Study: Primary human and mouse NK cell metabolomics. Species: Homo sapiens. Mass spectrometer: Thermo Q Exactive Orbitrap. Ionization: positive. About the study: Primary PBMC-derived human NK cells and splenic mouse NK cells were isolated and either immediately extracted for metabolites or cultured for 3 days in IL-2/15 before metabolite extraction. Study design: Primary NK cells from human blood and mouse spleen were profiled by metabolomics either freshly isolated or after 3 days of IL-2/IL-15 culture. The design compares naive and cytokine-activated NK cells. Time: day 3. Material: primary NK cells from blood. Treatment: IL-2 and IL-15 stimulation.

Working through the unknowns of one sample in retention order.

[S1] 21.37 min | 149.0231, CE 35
149.0233,100 "C8H5O3+ precursor"
138.8741,3
121.0399,5
121.0285,17 "C7H5O2+ (CO lost)"
95.1208,3
66.9949,3
51.0664,3
Assignment: Ion formula probably C8H5O3+.

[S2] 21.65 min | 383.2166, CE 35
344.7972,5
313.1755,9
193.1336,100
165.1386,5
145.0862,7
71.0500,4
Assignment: Formula candidates: C19H31N2O6+, score 0.55. If right, neutral C19H30N2O6, [M+H]+. If C19H31N2O6+: fragments: 313.1755 C15H25N2O5+, 193.1336 C11H17N2O+, 165.1386 C10H17N2+, 145.0862 C7H13O3+, 71.0500 C4H7O+.

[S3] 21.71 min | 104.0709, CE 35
104.0714,50 "C4H10NO2+ precursor"
86.0610,71 "C4H8NO+ (H2O lost)"
58.0661,100 "C3H8N+ (CH2O2 lost)"
Assignment: Tentatively 3-aminoisobutanoic acid, CC(CN)C(=O)O or a related isomer (C4H9NO2, [M+H]+).
Possible structures for C4H9NO2 [M+H]+ (probability): 35% 3-aminoisobutanoic acid, CC(CN)C(=O)O | 65% other
